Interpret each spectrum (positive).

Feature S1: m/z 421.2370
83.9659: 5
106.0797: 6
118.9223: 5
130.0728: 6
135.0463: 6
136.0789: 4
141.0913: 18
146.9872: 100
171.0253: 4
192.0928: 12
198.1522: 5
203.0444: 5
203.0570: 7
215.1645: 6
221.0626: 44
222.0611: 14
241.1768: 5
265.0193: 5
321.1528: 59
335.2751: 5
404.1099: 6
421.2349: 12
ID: The ion is C18H39NaO7P+. A better scan would help confirm this. Some main peaks are unassigned, so the spectrum may be mixed. Retention 350 s.

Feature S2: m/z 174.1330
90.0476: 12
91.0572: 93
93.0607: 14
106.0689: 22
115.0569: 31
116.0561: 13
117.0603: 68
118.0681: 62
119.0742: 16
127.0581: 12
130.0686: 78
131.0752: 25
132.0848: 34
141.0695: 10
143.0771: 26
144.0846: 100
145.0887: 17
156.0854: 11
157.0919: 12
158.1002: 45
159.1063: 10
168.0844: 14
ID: Neutral losses: C3H6 to 132.0848, C5H8 to 106.0689. Retention 350 s.

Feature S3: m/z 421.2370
95.0879: 5
141.0917: 18 C8H13O2+
146.9861: 100 C4H4O4P+
203.0488: 4
221.0589: 46
321.1157: 4
321.1557: 28
322.1509: 6
330.8055: 3
363.8502: 4
ID: [M+Na]+ of C18H39O7P; best candidate, uncertain: Tri(butoxyethyl)phosphate, CCCCOCCOP(=O)(OCCOCCCC)OCCOCCCC. Retention 350 s.
Chance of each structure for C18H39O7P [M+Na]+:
- 0.60 Tri(butoxyethyl)phosphate, CCCCOCCOP(=O)(OCCOCCCC)OCCOCCCC
- 0.40 other

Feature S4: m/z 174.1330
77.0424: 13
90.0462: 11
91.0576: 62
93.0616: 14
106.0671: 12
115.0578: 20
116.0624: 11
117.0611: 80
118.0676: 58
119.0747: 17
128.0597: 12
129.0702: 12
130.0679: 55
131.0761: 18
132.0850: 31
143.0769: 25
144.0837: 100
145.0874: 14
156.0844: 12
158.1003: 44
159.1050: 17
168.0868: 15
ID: Neutral losses: C3H6 to 132.0850, C3H9N to 115.0578. Retention 351 s.

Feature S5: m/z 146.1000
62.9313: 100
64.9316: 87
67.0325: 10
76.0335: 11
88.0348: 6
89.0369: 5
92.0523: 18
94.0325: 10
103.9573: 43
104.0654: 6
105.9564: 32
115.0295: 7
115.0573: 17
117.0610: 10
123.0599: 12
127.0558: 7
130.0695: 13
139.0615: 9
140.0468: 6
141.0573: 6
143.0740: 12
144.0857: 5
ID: Neutral losses: CH5N to 115.0573. Retention 351 s.

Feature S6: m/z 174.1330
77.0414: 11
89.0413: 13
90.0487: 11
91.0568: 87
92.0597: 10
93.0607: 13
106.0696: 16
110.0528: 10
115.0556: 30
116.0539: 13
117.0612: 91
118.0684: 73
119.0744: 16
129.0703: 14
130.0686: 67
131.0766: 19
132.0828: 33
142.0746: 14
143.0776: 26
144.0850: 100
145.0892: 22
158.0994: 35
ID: Neutral losses: C5H8 to 106.0696. Retention 352 s.

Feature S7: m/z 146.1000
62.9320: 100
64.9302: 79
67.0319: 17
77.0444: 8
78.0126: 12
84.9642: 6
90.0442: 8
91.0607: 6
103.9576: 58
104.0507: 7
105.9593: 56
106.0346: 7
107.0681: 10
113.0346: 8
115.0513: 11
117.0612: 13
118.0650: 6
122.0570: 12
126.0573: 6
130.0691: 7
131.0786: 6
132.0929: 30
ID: Unknown. Retention 352 s.

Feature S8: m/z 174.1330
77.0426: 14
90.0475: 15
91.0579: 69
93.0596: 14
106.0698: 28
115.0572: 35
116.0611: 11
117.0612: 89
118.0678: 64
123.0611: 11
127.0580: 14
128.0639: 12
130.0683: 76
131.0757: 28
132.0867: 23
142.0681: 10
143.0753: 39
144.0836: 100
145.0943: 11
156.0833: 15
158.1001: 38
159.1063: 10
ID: Neutral losses: C3H6 to 132.0867, C5H8 to 106.0698. Retention 353 s.

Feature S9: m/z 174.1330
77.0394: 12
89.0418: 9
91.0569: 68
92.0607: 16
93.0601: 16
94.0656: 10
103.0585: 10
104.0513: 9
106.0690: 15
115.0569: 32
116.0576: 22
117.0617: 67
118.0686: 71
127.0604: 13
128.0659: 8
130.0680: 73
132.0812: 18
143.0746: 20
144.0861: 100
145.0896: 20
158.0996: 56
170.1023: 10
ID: Neutral losses: C5H8 to 106.0690. Retention 353 s.

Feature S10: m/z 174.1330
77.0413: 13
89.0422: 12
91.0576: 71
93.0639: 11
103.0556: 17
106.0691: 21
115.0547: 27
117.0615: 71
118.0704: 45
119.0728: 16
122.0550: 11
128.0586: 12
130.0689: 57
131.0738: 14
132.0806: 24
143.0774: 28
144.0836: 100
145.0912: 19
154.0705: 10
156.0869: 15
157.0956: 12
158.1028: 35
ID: Neutral losses: C4H8 to 118.0704, C5H8 to 106.0691. Retention 354 s.

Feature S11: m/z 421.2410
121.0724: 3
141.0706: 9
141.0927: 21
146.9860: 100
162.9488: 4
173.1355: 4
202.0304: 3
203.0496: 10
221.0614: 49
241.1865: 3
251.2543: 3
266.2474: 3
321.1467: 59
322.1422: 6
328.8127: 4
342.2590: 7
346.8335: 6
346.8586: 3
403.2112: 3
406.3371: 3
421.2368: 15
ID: Low-mass fragments fit 141.0927 C8H13O2+, 141.0706 C11H9+. Retention 355 s.

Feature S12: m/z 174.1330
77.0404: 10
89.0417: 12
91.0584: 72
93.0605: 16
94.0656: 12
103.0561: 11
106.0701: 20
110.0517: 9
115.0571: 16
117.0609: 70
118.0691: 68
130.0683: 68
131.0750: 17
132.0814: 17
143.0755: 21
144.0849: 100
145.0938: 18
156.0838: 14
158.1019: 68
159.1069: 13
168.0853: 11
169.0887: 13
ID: Neutral losses: C4H8 to 118.0691, C5H8 to 106.0701. Formula candidates: C9H20NS+ (score 0.26, explains 36%). Retention 357 s.

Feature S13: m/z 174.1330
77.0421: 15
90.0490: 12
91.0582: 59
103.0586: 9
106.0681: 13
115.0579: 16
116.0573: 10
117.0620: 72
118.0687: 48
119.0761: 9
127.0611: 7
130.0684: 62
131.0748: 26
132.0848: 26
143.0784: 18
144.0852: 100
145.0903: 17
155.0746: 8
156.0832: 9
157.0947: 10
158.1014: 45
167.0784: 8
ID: Neutral losses: C3H6 to 132.0848, C4H8 to 118.0687, C3H9N to 115.0579. Retention 357 s.

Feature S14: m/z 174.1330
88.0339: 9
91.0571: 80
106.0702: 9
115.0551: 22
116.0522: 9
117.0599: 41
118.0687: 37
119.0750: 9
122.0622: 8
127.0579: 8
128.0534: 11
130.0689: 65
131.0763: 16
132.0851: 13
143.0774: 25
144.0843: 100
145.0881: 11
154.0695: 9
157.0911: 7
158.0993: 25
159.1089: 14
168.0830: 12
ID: Neutral losses: C3H6 to 132.0851, C4H8 to 118.0687. Retention 358 s.

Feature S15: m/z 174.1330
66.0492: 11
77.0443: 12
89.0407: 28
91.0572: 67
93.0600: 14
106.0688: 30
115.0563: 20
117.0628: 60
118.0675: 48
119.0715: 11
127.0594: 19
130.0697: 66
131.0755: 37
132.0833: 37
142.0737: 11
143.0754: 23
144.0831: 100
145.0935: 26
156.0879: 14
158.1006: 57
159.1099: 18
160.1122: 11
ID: Neutral losses: C5H8 to 106.0688. Retention 359 s.

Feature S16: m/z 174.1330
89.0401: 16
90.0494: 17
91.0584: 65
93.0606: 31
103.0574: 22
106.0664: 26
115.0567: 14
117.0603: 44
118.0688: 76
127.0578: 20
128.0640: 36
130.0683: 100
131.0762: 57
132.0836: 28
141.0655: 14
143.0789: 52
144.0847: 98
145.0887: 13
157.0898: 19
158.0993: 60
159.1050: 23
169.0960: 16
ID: Neutral losses: C4H8 to 118.0688. Retention 359 s.

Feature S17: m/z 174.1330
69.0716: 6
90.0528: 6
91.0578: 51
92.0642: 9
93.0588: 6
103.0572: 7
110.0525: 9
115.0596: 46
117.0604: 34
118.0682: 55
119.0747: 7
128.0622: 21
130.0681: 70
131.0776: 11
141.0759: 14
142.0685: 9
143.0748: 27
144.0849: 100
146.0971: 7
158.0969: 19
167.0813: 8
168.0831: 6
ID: Neutral losses: C3H9N to 115.0596. Retention 360 s.

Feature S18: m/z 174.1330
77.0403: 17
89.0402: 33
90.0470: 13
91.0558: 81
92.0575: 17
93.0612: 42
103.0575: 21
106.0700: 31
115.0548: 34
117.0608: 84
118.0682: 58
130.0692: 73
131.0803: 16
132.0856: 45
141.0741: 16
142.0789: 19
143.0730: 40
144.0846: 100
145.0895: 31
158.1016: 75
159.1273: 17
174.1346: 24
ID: Neutral losses: C3H6 to 132.0856, C5H8 to 106.0700. Retention 361 s.

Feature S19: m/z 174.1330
77.0443: 14
91.0567: 57
94.0677: 7
98.0576: 7
103.0580: 13 C5H11S+ (loss of C4H9N)
106.0688: 9 C4H12NS+ (loss of C5H8)
115.0579: 19 C6H11S+ (loss of C3H9N)
117.0620: 82
118.0654: 33
119.0751: 13
127.0547: 7
130.0700: 37 C6H12NS+ (loss of C3H8)
132.0859: 28 C6H14NS+ (loss of C3H6)
141.0538: 7
141.0731: 10
142.0808: 6
143.0745: 25
144.0846: 100 C7H14NS+ (loss of C2H6)
145.0948: 6
157.0845: 11
158.0998: 30
167.0788: 11
ID: Best ion formula, uncertain: C9H20NS+. The call may need more than this one scan. Retention 362 s.

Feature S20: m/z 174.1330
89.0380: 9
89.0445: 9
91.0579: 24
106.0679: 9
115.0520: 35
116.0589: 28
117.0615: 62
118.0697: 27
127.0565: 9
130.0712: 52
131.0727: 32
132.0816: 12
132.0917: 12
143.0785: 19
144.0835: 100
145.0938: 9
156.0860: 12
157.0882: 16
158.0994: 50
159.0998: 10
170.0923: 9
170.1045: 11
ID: Neutral losses: C4H8 to 118.0697. Retention 362 s.

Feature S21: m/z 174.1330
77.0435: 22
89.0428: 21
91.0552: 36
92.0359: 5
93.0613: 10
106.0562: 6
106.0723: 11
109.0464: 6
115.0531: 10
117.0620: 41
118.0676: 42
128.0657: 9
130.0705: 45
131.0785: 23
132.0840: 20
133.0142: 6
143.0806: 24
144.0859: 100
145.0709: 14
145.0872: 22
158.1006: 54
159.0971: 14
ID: Unknown. Retention 363 s.

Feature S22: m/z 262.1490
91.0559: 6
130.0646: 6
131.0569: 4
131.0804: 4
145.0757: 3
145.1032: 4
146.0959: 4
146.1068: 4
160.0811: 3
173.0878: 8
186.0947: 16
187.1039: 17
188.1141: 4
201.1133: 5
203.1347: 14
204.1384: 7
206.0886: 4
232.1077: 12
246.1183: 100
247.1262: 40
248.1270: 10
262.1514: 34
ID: Formula candidates: C12H24NO3S+ (score 0.37, explains 43%). Retention 364 s.

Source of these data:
Organism: Bacillus velezensis
Instrument: Xevo G2 Q-Tof
Preparation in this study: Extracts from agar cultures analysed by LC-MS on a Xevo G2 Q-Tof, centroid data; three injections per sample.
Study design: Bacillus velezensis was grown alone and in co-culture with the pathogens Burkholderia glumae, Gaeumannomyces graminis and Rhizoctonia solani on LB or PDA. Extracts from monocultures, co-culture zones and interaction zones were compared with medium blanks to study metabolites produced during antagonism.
Sample: medium: PDA; treatment: monoculture (no co-culture partner)
Dataset: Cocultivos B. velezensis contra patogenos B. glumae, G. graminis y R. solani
